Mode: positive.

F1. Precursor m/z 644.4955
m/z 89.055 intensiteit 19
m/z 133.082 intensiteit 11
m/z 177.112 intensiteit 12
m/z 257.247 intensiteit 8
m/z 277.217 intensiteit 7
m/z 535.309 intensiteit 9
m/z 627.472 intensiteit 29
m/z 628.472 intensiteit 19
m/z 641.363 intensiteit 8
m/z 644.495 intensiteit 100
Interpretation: Ion formula probably C32H70NO11+. Retention 502 s.

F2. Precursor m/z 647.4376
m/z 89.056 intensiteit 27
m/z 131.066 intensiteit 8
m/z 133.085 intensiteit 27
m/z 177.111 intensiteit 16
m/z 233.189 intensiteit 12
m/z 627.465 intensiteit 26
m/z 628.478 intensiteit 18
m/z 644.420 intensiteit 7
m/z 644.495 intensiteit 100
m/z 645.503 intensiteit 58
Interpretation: C34H63O11+; most likely C34H62O11 as [M+H]+. No structure assigned. Much of the strong signal is not assigned to this ion. Retention 502 s.

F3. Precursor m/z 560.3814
m/z 89.055 intensiteit 30
m/z 133.084 intensiteit 71 <C6H13O3+>
m/z 165.098 intensiteit 13
m/z 177.113 intensiteit 26 <C8H17O4+>
m/z 233.189 intensiteit 29 <C16H25O+>
m/z 277.215 intensiteit 62 <C18H29O2+>
m/z 403.234 intensiteit 24 <C20H35O8+ loss of C9H19NO>
m/z 448.262 intensiteit 19
m/z 515.356 intensiteit 11 <C28H51O8+ loss of CH3NO>
m/z 560.380 intensiteit 100 <C29H54NO9+ (precursor)>
Interpretation: C29H54NO9+; most likely C29H50O9 as [M+NH4]+. No structure assigned. A better scan would help confirm this. Retention 502 s.
Ranked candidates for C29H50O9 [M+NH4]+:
- 10% CC(C)(C)CC(C)(C)c1ccc(OCCOCCOCCOCCOCCOCCOCCOC=O)cc1 (in silico)
- 90% other

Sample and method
Species: Citrus sinensis
Instrument: maXis 4G
Study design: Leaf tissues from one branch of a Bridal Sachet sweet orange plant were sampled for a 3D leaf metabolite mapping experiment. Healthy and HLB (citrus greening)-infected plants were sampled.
Extract: ethanol (100%)
Material: leaf
Dataset: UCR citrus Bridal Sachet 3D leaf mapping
